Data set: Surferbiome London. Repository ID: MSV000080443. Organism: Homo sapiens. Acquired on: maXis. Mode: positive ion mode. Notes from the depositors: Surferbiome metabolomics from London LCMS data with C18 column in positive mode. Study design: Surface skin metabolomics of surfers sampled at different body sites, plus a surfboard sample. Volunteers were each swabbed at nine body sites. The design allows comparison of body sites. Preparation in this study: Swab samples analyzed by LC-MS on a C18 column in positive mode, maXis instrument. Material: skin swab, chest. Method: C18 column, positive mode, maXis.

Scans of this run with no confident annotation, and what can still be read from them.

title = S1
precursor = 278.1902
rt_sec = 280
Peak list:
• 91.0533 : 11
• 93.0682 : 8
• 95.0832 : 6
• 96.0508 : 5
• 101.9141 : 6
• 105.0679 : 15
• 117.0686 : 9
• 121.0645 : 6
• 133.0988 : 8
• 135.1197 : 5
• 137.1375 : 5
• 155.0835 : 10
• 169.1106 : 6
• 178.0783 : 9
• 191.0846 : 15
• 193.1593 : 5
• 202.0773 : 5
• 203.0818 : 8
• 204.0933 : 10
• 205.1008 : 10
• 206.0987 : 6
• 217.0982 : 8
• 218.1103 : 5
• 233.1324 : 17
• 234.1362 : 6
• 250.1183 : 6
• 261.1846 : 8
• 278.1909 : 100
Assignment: Ion formula C20H24N+; adduct and structure open.

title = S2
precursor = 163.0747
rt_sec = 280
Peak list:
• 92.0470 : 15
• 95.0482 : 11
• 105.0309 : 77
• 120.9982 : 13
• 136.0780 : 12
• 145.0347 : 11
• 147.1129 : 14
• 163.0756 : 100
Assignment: Ion formula C10H11O2+; adduct and structure open. A better scan would help confirm this.

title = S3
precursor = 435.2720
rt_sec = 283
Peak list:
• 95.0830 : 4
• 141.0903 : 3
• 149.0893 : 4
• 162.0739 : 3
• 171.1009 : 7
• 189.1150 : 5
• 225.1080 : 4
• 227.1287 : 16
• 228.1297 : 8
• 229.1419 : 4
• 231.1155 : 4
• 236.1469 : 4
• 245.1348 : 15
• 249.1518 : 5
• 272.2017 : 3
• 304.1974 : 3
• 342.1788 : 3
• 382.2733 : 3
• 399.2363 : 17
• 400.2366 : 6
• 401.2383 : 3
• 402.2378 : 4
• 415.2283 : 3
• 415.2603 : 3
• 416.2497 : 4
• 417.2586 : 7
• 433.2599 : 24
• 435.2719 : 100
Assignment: Mass differences fit H2O to 417.2586.

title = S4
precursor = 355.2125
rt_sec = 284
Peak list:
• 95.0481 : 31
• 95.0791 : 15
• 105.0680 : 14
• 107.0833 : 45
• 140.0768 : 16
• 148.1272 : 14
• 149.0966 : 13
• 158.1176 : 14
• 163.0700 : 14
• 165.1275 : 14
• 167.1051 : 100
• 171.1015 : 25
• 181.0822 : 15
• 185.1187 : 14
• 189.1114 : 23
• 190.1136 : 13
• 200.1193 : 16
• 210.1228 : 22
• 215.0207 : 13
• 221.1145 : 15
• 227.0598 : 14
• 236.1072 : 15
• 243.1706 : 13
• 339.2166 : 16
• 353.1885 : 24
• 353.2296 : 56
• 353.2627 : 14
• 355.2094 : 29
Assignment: Ion formula probably C19H31O6+. Some main peaks are unassigned, so the spectrum may be mixed.

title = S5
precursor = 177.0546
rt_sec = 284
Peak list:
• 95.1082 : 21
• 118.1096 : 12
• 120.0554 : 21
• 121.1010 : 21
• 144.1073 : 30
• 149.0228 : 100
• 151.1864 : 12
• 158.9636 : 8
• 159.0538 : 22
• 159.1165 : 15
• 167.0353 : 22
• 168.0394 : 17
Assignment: Ion formula probably C10H9O3+. Some main peaks are unassigned, so the spectrum may be mixed.

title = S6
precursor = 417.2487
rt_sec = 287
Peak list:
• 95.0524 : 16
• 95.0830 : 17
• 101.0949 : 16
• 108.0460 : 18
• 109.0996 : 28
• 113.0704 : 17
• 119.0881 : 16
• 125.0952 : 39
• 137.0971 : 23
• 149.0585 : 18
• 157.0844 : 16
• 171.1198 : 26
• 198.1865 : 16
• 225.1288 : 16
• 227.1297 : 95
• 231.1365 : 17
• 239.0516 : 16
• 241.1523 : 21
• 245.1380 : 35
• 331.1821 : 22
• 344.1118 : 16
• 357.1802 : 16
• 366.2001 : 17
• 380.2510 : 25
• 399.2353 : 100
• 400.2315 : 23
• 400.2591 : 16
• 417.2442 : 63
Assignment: Ion formula probably C21H37O8+.

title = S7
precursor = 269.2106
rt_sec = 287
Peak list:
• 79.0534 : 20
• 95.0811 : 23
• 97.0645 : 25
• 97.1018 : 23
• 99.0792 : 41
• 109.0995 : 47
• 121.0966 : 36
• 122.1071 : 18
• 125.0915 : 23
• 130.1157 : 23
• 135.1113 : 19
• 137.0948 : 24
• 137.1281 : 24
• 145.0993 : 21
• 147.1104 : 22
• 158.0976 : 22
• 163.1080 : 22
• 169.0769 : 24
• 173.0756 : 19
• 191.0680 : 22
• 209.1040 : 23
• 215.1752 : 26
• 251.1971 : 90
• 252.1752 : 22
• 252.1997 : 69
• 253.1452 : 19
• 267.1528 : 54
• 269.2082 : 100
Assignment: Ion formula probably C16H29O3+. Some main peaks are unassigned, so the spectrum may be mixed.

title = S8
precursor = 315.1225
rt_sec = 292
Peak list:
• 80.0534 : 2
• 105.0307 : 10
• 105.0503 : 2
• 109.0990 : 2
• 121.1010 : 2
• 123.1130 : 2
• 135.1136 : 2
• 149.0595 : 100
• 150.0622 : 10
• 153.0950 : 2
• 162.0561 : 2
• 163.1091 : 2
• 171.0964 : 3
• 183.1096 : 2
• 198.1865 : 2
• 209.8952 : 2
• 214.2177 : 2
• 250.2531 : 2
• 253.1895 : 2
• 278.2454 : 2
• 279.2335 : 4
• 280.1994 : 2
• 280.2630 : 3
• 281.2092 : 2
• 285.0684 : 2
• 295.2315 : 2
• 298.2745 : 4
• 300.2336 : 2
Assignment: [M+H]+ of C18H18O5; best candidate, uncertain: Diethylene glycol dibenzoate, O=C(OCCOCCOC(=O)c1ccccc1)c1ccccc1. A better scan would help confirm this.
Chance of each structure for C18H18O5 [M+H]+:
- Diethylene glycol dibenzoate, O=C(OCCOCCOC(=O)c1ccccc1)c1ccccc1: 0.50
- something else: 0.50
Peak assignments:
- 149.0595 C9H9O2+ (C9H10O3 lost)

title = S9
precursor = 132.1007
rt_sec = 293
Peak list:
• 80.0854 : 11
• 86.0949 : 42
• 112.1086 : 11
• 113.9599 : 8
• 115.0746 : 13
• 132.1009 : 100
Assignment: Mass differences fit NH3 to 115.0746, CH2O2 to 86.0949.

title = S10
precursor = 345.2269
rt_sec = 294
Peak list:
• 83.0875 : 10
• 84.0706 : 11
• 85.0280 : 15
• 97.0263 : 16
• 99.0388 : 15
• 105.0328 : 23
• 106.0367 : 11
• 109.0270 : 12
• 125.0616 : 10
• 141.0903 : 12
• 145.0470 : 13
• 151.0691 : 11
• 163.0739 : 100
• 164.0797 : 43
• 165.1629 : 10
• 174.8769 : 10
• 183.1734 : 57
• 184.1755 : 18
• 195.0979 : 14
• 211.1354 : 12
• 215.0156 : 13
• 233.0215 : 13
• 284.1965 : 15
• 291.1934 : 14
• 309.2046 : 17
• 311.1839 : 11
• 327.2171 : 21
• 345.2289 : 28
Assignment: Ion formula probably C18H33O6+.
Chance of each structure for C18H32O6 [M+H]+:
- 2-(2-dodecanoyloxypropanoyloxy)propanoic acid, CCCCCCCCCCCC(=O)OC(C)C(=O)OC(C)C(=O)O: 0.11
- CCCCCCCCCCCC(=O)OC1C(=O)COC(CO)C1O: 0.04
- something else: 0.85
Peak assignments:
- 85.0280 C4H5O2+
- 105.0328 C7H5O+
- 109.0270 C6H5O2+
- 141.0903 C8H13O2+
- 163.0739 C10H11O2+ (C8H22O4 lost)
- 165.1629 C12H21+ (C6H12O6 lost)
- 183.1734 C12H23O+ (C6H10O5 lost)
- 291.1934 C18H27O3+ (3 H2O lost)
- 309.2046 C18H29O4+ (2 H2O lost)
- 311.1839 C17H27O5+ (CH6O lost)
- 327.2171 C18H31O5+ (H2O lost)
- 345.2289 C18H33O6+ precursor

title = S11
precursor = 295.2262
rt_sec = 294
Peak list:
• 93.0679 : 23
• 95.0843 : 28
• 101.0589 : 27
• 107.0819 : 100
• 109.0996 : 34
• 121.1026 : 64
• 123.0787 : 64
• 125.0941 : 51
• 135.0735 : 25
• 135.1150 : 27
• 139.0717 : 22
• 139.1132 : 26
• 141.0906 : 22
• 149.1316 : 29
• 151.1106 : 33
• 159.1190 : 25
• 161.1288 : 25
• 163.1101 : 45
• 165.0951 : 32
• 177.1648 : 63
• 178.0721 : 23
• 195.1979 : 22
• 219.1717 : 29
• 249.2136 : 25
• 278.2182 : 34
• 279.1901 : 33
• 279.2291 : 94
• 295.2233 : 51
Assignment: Low-mass fragments fit 149.1316 C11H17+, 141.0906 C8H13O2+, 95.0843 C7H11+.

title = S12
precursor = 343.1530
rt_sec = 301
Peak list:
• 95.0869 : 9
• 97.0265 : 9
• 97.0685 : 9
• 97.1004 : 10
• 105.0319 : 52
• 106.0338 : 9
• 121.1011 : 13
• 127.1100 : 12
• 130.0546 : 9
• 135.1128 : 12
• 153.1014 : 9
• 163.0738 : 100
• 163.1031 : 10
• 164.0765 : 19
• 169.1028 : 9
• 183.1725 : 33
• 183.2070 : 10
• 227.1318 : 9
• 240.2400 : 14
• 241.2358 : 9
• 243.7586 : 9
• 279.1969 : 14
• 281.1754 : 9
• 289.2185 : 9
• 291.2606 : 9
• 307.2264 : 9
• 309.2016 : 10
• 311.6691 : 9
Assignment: Tentatively Di(propylene glycol) dibenzoate, CC(COCC(C)OC(=O)c1ccccc1)OC(=O)c1ccccc1 or a related isomer (C20H22O5, [M+H]+).

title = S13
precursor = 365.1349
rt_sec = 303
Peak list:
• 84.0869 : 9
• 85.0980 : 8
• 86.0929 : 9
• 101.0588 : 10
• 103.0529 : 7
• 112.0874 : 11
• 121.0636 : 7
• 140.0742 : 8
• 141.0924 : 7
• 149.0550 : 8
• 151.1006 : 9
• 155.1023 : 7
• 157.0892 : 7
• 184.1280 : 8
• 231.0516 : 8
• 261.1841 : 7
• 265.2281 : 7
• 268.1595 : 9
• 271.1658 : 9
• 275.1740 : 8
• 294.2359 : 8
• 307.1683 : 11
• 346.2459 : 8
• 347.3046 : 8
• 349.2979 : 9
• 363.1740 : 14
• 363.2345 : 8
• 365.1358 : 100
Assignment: Ion formula probably C20H22NaO5+. Another ion of the same compound would help confirm this.

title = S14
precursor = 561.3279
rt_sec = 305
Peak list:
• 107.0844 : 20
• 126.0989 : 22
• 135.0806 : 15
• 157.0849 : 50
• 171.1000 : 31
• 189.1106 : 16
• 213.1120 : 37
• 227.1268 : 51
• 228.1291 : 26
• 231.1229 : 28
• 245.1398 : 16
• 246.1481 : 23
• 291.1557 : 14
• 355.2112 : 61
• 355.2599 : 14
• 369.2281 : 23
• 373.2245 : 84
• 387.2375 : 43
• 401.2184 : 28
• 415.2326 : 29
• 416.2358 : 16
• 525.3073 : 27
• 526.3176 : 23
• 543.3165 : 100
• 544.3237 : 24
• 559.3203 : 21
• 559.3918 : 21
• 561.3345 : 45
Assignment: Ion formula probably C28H49O11+.
Peak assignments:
- 107.0844 C8H11+
- 135.0806 C9H11O+
- 157.0849 C8H13O3+
- 171.1000 C9H15O3+
- 189.1106 C9H17O4+
- 213.1120 C11H17O4+
- 227.1268 C12H19O4+
- 231.1229 C11H19O5+
- 355.2112 C19H31O6+
- 387.2375 C20H35O7+ (C8H14O4 lost)
- 415.2326 C21H35O8+ (C7H14O3 lost)
- 543.3165 C28H47O10+ (H2O lost)
- 544.3237 C28H48O10+•

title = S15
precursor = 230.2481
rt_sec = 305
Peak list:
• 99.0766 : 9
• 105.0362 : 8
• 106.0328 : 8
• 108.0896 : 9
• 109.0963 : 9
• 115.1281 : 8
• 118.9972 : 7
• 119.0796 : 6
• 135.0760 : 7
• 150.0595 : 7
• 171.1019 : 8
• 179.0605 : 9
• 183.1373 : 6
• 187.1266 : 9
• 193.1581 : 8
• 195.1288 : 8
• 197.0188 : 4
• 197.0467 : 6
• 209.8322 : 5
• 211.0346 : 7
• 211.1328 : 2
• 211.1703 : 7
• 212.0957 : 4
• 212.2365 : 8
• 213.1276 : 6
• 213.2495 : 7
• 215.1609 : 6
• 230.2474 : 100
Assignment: Ion formula probably C14H32NO+.

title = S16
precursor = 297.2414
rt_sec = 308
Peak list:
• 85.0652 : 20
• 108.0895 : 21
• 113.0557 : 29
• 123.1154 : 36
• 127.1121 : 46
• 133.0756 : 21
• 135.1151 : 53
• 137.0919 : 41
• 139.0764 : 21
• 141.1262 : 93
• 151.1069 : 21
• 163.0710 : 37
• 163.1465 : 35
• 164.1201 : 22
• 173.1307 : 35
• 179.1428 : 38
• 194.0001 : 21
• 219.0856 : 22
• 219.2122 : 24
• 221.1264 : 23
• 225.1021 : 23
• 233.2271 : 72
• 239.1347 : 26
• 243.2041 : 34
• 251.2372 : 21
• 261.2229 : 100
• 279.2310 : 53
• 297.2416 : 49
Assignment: Ion formula probably C18H33O3+.

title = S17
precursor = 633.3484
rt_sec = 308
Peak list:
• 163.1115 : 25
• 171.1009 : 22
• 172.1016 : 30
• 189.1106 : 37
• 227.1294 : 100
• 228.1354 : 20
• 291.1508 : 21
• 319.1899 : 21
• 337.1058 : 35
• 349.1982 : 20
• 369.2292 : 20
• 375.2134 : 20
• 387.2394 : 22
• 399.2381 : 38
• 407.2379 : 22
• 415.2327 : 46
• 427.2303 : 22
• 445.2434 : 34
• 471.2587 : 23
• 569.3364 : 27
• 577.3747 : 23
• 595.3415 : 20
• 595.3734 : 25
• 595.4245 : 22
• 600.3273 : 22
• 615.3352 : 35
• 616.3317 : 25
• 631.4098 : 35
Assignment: Mass differences fit H2O to 615.3352. Low-mass fragments fit 163.1115 C11H15O+.

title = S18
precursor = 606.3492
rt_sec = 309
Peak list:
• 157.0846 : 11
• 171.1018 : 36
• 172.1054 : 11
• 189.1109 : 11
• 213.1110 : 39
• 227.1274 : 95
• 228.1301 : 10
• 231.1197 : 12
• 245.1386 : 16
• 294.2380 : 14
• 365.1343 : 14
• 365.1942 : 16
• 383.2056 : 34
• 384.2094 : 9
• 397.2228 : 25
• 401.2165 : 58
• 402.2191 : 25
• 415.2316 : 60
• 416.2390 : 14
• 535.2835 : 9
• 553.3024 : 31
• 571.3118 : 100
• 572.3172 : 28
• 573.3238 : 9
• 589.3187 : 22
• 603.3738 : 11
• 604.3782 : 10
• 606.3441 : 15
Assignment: Ion formula probably C29H52NO12+.
Peak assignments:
- 157.0846 C8H13O3+
- 171.1018 C9H15O3+
- 189.1109 C9H17O4+
- 213.1110 C11H17O4+
- 227.1274 C12H19O4+
- 245.1386 C12H21O5+
- 383.2056 C20H31O7+
- 397.2228 C21H33O7+
- 401.2165 C20H33O8+
- 415.2316 C21H35O8+ (C8H17NO4 lost)
- 416.2390 C21H36O8+•
- 571.3118 C29H47O11+ (H2O + NH3 lost)
- 589.3187 C29H49O12+ (NH3 lost)
- 606.3441 C29H52NO12+ precursor

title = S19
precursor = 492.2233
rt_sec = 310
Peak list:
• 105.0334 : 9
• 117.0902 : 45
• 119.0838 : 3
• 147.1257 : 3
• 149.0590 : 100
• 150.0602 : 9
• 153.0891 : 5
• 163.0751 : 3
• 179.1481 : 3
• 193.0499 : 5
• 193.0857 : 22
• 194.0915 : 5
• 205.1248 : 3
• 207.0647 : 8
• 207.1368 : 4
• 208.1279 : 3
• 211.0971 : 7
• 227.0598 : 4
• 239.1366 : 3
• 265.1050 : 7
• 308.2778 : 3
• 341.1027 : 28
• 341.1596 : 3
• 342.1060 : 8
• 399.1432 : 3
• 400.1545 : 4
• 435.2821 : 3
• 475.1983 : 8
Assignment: Ion formula probably C25H34NO9+. Another ion of the same compound would help confirm this.
Peak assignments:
- 105.0334 C7H5O+
- 117.0902 C6H13O2+
- 149.0590 C9H9O2+
- 193.0499 C10H9O4+
- 193.0857 C11H13O3+
- 207.0647 C11H11O4+
- 265.1050 C14H17O5+
